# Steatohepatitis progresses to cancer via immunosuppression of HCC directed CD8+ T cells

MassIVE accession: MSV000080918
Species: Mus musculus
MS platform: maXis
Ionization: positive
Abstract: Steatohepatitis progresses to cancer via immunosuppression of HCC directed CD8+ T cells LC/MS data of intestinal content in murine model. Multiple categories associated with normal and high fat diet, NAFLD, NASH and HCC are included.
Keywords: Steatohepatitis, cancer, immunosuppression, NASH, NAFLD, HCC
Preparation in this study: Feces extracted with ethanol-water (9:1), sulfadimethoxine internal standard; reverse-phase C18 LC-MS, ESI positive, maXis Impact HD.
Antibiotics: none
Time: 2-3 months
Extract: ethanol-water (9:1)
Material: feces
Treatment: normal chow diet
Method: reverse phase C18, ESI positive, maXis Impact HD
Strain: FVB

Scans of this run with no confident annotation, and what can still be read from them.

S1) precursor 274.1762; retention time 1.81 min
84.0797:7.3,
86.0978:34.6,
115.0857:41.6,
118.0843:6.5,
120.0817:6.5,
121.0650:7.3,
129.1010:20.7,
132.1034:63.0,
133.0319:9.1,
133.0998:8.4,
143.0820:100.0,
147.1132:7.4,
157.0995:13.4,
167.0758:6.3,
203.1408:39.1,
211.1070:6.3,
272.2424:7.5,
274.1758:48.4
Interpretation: C12H24N3O4+; most likely C12H23N3O4 as [M+H]+. No structure assigned. A better scan would help confirm this. (p = 0.89).
Possible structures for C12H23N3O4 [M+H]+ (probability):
  Ala-Ala-Leu, CC(C)CC(NC(=O)C(C)NC(=O)C(C)N)C(=O)O, p=0.31
  Ala-Ala-Ile, CCC(C)C(NC(=O)C(C)NC(=O)C(C)N)C(=O)O, p=0.06
  not listed, p=0.63
Assigned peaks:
  115.0857 = C5H11N2O+
  120.0817 = C8H10N+
  121.0650 = C8H9O+
  143.0820 = C6H11N2O2+
  147.1132 = C6H15N2O2+
  203.1408 = C12H17N3+•
  211.1070 = C10H15N2O3+ loss of C2H9NO
  274.1758 = precursor

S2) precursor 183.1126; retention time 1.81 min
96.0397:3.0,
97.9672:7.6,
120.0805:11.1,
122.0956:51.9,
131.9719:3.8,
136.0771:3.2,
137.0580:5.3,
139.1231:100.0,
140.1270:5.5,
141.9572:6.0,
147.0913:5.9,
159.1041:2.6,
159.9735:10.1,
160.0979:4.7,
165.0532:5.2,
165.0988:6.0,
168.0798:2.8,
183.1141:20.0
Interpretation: C9H15N2O2+; most likely C9H14N2O2 as [M+H]+. No structure assigned. (p = 0.87).
Possible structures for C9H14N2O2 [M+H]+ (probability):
  AR-R17779, O=C1NCC2(CN3CCC2CC3)O1, p=0.41
  not listed, p=0.59
Assigned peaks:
  120.0805 = C8H10N+ loss of CH5NO2
  122.0956 = C8H12N+ loss of CH3NO2
  139.1231 = C8H15N2+ loss of CO2
  147.0913 = C9H11N2+ loss of 2 H2O
  183.1141 = precursor

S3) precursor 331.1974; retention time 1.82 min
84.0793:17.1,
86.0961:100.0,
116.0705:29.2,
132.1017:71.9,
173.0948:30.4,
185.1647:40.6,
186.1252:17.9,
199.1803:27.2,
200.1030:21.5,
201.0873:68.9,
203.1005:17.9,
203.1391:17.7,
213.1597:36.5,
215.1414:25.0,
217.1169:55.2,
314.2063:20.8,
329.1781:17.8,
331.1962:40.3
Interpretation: Tentative composition C14H27N4O5+. (p = 0.59).
Possible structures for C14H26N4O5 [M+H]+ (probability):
  Ala-Gln-Ile, CCC(C)C(NC(=O)C(CCC(N)=O)NC(=O)C(C)N)C(=O)O, p=0.15
  Gln-Ala-Ile, CCC(C)C(NC(=O)C(C)NC(=O)C(N)CCC(N)=O)C(=O)O, p=0.03
  CCC(C)C(NC(=O)C(CCC(=O)O)NC(=O)C(C)N)C(N)=O (in silico), p=0.03
  not listed, p=0.79
Assigned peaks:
  86.0961 = C5H12N+
  116.0705 = C5H10NO2+
  132.1017 = C6H14NO2+
  173.0948 = C10H11N3+•
  185.1647 = C10H21N2O+
  199.1803 = C11H23N2O+
  200.1030 = C8H14N3O3+
  201.0873 = C8H13N2O4+
  203.1391 = C9H19N2O3+
  213.1597 = C11H21N2O2+
  215.1414 = C13H17N3+•
  331.1962 = precursor
